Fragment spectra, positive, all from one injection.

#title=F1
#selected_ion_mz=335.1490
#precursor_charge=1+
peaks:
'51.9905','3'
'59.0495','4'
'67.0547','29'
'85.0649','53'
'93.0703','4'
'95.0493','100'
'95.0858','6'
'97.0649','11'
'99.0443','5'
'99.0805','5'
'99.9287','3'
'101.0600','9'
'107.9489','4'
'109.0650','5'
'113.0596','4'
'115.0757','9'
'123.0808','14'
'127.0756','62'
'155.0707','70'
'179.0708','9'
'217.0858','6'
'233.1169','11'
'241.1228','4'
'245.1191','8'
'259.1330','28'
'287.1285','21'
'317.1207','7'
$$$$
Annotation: Ion formula probably C18H23O6+. It comes off at 5.5 min.

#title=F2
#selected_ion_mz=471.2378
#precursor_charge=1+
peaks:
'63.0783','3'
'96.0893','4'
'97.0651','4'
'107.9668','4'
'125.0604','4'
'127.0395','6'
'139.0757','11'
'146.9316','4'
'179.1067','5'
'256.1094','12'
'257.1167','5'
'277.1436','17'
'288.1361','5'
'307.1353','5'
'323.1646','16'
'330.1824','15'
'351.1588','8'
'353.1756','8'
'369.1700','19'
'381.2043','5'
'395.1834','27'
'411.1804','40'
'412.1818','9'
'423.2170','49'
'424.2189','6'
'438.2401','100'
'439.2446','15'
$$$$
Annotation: Ion formula probably C27H35O7+. Another ion of the same compound would help confirm this. It comes off at 5.6 min.

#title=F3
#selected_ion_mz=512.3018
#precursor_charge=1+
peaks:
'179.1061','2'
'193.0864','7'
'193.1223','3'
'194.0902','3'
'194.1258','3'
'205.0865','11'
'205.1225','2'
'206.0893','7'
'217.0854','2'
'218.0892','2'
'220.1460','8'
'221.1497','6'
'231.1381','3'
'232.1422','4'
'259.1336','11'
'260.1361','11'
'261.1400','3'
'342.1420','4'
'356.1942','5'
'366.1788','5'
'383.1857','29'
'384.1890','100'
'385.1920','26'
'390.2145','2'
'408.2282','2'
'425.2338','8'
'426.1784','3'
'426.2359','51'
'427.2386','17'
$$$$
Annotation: Ion formula probably C30H42NO6+. Another ion of the same compound would help confirm this. It comes off at 5.5 min.

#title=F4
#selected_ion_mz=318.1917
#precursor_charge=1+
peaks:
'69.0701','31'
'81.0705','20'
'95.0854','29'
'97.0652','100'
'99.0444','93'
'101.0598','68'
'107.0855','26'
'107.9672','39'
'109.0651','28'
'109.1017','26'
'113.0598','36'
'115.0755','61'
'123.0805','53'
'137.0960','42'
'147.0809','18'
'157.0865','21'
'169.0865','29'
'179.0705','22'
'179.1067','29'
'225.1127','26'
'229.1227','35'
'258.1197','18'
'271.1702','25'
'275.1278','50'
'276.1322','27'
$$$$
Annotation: C15H28NO6+; most likely C15H24O6 as [M+NH4]+. No structure assigned. It comes off at 5.6 min.
Candidates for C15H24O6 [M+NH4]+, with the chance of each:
- CC=COC1C(C2COC(C)(C)O2)OC2OC(C)(C)OC21, p=0.11
- none of these, p=0.89

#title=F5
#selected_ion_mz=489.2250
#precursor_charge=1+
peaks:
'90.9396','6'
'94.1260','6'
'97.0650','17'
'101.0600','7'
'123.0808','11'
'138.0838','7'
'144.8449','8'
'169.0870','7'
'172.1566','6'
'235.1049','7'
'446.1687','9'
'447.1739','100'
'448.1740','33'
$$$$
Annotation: Ion formula probably C28H34NaO6+. Another ion of the same compound would help confirm this. It comes off at 5.5 min.

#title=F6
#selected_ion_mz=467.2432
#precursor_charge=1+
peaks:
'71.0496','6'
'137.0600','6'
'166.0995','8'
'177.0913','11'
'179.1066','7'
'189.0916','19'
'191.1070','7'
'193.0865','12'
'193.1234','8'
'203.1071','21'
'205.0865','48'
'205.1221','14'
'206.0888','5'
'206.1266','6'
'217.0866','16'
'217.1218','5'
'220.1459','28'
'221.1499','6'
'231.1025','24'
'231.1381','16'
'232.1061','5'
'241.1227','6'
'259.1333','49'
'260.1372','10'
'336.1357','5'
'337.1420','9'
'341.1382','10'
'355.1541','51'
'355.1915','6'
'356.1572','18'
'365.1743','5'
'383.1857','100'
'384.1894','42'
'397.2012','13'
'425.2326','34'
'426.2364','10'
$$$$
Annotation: Losses from the precursor: C2H2O to 425.2326. C28H35O6+; most likely C28H34O6 as [M+H]+. No structure assigned. It comes off at 5.6 min.

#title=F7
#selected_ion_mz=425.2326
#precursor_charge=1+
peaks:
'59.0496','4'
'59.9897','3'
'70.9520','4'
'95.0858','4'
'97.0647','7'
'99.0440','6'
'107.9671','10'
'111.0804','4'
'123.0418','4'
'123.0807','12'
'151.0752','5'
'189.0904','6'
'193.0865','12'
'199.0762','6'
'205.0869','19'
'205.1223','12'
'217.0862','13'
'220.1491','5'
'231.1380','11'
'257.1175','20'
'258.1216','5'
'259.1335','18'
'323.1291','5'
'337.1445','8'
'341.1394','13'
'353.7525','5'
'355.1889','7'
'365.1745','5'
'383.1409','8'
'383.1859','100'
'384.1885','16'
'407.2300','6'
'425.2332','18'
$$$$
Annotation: Losses from the precursor: C3H6 to 383.1859. C26H33O5+; most likely C26H32O5 as [M+H]+. No structure assigned. This scan alone may not settle the call. It comes off at 5.5 min.

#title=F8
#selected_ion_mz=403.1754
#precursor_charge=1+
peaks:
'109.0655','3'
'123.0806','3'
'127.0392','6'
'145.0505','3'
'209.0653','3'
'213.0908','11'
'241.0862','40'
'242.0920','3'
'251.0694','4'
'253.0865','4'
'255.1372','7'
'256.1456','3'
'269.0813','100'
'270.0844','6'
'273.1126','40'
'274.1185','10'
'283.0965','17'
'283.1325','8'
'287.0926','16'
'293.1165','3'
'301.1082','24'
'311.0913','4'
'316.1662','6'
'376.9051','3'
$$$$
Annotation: C22H27O7+; most likely C22H26O7 as [M+H]+. No structure assigned. It comes off at 5.5 min.

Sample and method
Source: Homo sapiens
Mass spectrometer: Q Exactive
Treatment: peroxymonosulfate bleaching
Material: tooth crown (enamel and dentin)
Method: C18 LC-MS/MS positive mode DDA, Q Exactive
Dataset: phase 3 300 human teeth samples
